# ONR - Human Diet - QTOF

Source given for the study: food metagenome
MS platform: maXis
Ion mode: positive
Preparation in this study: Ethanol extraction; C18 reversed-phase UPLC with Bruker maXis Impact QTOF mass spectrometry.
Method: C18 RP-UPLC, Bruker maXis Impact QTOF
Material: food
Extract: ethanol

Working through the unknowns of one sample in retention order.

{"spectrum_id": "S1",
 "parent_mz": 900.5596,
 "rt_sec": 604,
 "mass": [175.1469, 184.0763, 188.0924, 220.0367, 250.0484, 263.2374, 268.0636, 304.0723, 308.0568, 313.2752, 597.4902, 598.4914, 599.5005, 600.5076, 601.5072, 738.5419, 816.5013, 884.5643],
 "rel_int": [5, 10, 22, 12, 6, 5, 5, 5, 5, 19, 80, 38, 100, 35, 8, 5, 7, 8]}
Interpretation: Ion C47H83NO13P+, likely [M+H]+ of C47H82NO13P; structure open.

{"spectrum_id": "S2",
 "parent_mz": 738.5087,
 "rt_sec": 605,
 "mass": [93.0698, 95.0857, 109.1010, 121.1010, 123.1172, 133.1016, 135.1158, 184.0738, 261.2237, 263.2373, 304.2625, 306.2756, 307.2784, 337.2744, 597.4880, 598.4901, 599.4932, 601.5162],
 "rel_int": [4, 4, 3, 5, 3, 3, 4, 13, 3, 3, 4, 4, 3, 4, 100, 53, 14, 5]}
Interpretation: Ion formula C41H73NO8P+; adduct and structure open.

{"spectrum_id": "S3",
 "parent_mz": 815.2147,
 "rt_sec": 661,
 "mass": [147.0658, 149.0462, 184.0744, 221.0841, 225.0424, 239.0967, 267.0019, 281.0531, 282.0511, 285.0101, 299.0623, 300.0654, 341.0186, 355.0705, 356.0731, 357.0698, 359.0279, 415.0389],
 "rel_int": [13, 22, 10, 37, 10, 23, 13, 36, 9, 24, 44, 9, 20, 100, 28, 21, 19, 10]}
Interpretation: Small ions: 149.0462 C6H5N4O+, 147.0658 C6H11O4+.

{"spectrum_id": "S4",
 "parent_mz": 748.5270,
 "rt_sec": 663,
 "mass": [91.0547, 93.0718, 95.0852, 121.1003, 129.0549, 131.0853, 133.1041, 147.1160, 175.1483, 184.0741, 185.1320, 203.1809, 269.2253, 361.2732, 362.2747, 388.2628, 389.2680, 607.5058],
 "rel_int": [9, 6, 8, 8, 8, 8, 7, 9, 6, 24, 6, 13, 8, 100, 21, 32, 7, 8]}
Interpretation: Ion formula C43H75NO7P+; adduct and structure open.

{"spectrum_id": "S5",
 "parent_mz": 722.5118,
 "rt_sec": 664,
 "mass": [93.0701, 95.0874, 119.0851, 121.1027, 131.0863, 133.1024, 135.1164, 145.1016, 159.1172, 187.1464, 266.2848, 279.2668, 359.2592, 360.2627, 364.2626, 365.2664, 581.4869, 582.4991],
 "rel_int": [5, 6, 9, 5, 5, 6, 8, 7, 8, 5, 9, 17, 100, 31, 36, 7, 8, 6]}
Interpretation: A weak lead: PE O-36:6, C41H72NO7P, [M+H]+.
Peaks: 93.0701 C7H9+; 119.0851 C9H11+; 131.0863 C10H11+; 133.1024 C10H13+; 135.1164 C10H15+; 145.1016 C11H13+; 159.1172 C12H15+; 266.2848 C18H36N+; 359.2592 C23H35O3+; 364.2626 C18H39NO4P+

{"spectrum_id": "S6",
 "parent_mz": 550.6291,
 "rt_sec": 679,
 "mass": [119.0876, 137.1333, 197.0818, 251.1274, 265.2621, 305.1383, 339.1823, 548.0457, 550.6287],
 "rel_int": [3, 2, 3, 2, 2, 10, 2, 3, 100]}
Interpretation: Tentative composition C38H80N+.

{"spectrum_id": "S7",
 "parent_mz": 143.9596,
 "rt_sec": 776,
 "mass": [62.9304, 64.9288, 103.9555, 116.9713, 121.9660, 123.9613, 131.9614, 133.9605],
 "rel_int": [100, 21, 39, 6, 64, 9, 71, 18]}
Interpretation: Likely inorganic or metal-containing ion.

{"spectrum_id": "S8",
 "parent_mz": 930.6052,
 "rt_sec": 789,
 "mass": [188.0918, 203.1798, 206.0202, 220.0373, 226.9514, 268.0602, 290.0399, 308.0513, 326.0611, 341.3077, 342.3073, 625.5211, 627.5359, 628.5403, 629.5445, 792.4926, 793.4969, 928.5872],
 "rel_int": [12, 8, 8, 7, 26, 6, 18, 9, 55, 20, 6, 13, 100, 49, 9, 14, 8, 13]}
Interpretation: [M+H]+ of C49H88NO13P; a weak lead is CCCCCC=CCC=CCC=CCC=CCCCC(=O)OC(COC(=O)CCCCCCCCCCCCCCCCC)COP(=O)(O)OCCNCC1(O)OCC(O)C(O)C1O or something close to it. Likely class: Glycerophospholipids.
Peaks: 188.0918 C8H14NO4+; 203.1798 C15H23+; 220.0373 C7H11NO5P+; 268.0602 C15H10NO4+; 341.3077 C24H39N+•; 625.5211 C41H69O4+; 627.5359 C41H71O4+
